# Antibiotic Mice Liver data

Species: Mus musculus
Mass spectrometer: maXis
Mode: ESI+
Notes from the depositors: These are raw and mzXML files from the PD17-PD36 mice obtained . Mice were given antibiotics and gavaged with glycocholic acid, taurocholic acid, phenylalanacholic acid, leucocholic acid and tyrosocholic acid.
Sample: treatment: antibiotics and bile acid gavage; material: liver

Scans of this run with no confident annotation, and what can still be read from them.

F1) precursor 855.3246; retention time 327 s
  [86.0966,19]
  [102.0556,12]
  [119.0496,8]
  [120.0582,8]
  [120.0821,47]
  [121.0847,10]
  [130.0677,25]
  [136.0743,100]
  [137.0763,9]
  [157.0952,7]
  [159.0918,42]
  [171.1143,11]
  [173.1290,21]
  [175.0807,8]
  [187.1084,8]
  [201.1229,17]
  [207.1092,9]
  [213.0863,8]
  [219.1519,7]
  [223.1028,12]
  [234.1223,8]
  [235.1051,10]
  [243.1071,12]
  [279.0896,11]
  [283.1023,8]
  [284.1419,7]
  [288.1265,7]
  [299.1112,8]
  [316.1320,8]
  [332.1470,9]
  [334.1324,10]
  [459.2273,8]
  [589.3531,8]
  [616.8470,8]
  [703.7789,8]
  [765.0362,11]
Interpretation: Low-mass fragments fit 159.0918 C10H11N2+, 86.0966 C5H12N+. Often a marker: 159.0918 (tryptophan immonium), 86.0966 (leucine or isoleucine immonium); isomers are possible.

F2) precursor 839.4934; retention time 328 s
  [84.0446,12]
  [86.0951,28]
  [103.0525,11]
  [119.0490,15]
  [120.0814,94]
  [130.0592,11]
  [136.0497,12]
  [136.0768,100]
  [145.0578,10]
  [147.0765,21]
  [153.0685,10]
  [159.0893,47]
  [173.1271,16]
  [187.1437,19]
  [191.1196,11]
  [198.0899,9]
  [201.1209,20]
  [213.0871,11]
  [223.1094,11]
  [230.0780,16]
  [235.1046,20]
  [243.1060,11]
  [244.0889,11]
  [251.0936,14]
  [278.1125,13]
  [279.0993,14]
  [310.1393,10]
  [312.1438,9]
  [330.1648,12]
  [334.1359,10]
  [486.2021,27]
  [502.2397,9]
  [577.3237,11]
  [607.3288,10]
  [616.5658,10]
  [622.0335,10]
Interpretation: Low-mass fragments fit 147.0765 C5H11N2O3+, 136.0497 C6H6N3O+, 84.0446 C4H6NO+.

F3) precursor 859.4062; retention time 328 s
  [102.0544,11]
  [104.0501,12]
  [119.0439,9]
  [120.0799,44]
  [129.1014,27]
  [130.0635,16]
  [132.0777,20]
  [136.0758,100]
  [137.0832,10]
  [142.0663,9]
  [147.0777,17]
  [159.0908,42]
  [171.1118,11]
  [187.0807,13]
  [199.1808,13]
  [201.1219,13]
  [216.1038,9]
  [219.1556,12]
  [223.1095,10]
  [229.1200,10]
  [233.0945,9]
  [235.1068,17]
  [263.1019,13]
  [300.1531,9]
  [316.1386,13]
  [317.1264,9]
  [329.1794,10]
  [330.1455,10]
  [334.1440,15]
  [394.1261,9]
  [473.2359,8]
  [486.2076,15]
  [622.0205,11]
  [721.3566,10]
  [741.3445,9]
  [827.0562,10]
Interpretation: Low-mass fragments fit 136.0758 C8H10NO+, 102.0544 C4H8NO2+. Often a marker: 136.0758 (tyrosine immonium); isomers are possible.

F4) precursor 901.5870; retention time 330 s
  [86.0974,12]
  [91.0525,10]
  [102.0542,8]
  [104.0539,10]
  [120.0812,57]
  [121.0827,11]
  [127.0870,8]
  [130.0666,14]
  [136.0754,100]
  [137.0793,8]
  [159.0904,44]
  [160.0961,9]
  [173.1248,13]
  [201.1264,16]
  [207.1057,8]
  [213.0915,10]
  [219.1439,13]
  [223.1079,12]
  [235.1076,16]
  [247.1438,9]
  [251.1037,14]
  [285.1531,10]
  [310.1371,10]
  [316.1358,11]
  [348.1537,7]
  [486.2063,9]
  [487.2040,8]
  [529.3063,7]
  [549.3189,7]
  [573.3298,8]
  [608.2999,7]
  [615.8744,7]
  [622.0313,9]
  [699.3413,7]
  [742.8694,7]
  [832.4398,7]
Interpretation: Low-mass fragments fit 136.0754 C8H10NO+, 127.0870 C6H11N2O+. Often a marker: 136.0754 (tyrosine immonium); isomers are possible.

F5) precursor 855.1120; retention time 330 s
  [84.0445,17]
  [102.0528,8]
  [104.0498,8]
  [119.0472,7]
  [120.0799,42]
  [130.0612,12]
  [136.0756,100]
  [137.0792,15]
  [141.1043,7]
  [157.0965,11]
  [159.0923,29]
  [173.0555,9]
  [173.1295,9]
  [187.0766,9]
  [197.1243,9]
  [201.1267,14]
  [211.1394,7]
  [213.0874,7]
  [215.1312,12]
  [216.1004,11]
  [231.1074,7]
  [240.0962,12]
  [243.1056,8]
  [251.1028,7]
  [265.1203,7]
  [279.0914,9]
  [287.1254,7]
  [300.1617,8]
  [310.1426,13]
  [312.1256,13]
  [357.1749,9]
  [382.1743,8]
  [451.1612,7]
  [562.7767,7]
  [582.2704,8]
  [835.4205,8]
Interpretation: Low-mass fragments fit 173.0555 C6H9N2O4+, 136.0756 C8H10NO+, 104.0498 C7H6N+, 84.0445 C4H6NO+. Often a marker: 136.0756 (tyrosine immonium), 84.0445 (glutamate or glutamine fragment); isomers are possible.

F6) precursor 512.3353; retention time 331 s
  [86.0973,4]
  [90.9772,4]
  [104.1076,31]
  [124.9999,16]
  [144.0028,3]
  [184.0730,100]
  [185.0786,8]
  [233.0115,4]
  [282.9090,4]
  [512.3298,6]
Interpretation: Tentatively the lipid LPC 16:0;O (C24H50NO8P, [M+H]+). Estimated probability 0.96.
Peak formulas, by exact mass: 104.1076: C5H14NO+; 124.9999: C2H6O4P+; 512.3298: C24H51NO8P+ precursor

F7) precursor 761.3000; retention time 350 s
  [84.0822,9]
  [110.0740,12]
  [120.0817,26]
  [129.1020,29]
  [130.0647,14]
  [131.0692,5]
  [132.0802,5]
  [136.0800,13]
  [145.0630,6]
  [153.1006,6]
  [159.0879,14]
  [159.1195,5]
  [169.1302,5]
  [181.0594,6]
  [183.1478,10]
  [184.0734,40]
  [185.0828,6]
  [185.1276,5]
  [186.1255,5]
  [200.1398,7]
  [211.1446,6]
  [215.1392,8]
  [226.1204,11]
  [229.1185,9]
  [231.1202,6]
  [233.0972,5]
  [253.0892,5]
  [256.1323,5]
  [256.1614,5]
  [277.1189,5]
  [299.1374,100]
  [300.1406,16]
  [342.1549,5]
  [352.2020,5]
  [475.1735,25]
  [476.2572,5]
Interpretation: Low-mass fragments fit 132.0802 C9H10N+, 130.0647 C9H8N+, 129.1020 C6H13N2O+.

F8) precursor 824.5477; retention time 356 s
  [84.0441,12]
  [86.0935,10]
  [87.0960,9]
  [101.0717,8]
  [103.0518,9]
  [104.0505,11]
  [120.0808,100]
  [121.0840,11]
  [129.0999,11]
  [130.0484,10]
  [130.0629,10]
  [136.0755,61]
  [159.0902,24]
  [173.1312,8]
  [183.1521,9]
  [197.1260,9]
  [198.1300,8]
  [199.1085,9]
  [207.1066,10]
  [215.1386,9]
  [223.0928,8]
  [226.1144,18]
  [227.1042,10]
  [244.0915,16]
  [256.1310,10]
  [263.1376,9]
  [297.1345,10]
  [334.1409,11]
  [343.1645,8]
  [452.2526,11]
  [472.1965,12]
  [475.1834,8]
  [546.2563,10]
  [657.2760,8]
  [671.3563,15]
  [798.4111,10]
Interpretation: Low-mass fragments fit 136.0755 C8H10NO+, 120.0808 C8H10N+, 84.0441 C4H6NO+. Often a marker: 136.0755 (tyrosine immonium), 120.0808 (phenylalanine immonium); isomers are possible.

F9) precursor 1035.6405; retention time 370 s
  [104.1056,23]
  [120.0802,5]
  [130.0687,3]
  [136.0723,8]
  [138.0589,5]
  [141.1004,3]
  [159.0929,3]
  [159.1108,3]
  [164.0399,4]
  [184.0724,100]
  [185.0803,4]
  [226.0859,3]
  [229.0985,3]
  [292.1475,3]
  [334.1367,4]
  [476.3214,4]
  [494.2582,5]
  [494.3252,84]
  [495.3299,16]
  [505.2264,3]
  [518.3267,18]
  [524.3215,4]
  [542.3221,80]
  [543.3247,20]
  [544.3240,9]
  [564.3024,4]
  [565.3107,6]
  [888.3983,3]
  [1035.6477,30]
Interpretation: Tentatively the lipid LPC 18:3 (C26H48NO7P, [2M+H]+). Another ion of the same compound would help confirm this. Estimated probability 0.61.
Peak formulas, by exact mass: 120.0802: C8H10N+; 518.3267: C33H44NO4+; 1035.6477: C52H97N2O14P2+ precursor

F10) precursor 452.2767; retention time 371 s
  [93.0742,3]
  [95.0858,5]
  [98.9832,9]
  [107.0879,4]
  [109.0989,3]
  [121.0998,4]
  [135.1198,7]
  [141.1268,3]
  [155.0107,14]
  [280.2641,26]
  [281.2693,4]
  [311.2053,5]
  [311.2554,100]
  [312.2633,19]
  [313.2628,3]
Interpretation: The ion is C21H43NO7P+. This scan alone may not settle the call.

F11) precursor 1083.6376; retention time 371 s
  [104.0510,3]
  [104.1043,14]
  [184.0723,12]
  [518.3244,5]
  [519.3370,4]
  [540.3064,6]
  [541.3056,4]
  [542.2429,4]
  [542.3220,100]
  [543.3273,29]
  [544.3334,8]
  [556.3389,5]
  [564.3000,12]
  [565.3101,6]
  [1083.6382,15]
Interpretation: Best ion formula, uncertain: C56H97N2O14P2+. Some main peaks are unassigned, so the spectrum may be mixed.

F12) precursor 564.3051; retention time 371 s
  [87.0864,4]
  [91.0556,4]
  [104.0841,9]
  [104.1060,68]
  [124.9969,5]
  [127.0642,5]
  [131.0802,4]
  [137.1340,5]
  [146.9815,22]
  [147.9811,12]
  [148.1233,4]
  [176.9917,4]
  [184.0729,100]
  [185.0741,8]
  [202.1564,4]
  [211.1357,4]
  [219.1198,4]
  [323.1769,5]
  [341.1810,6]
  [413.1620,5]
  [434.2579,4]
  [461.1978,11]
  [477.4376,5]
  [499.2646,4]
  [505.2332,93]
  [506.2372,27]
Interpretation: The ion is C28H48NNaO7P+. Likely class: Glycerophospholipids. This scan alone may not settle the call. Estimated probability 0.96.
Peak formulas, by exact mass: 104.1060: C5H14NO+; 146.9815: C2H5NaO4P+; 176.9917: C3H7NaO5P+; 202.1564: C12H21NNa+; 323.1769: C18H28O3P+; 505.2332: C25H39NaO7P+ (C3H9N lost)

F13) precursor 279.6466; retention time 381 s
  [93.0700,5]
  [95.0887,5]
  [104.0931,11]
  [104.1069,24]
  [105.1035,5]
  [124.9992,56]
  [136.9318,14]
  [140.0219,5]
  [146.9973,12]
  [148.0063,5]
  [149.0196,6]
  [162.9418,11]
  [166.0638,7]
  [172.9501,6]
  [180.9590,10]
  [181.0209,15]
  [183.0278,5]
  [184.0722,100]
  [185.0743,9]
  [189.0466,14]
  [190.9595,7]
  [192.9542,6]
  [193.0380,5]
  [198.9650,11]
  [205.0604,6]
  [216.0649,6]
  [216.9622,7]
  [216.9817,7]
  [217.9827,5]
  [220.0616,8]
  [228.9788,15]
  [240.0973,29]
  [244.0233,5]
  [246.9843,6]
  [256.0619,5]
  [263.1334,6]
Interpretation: Unassigned.

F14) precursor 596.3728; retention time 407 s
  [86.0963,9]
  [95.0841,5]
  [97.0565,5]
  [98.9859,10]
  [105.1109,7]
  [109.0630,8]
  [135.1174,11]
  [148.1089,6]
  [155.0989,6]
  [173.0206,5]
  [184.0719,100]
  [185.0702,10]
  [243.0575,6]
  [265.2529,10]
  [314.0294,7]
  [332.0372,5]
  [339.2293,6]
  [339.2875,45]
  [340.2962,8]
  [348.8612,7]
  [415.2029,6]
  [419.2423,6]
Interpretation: Best ion formula, uncertain: C32H55NO7P+. This scan alone may not settle the call. Estimated probability 0.66.
Peak formulas, by exact mass: 86.0963: C5H12N+; 135.1174: C10H15+; 173.0206: C3H10O6P+; 265.2529: C18H33O+; 339.2293: C16H36O5P+

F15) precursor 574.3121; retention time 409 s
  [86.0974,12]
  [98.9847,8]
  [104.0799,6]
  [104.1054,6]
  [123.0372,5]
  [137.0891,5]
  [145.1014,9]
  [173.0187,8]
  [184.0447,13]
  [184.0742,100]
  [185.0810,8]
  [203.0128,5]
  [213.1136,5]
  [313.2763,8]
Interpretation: Best ion formula, uncertain: C28H49NO9P+. This scan alone may not settle the call.

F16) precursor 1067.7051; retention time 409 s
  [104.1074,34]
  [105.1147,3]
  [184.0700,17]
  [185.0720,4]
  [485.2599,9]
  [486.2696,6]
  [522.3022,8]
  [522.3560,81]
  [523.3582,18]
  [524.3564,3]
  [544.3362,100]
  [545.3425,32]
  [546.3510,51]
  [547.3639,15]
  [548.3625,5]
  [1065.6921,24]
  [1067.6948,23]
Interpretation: Best ion formula, uncertain: C54H105N2O14P2+. Another ion of the same compound would help confirm this. Some main peaks are unassigned, so the spectrum may be mixed.
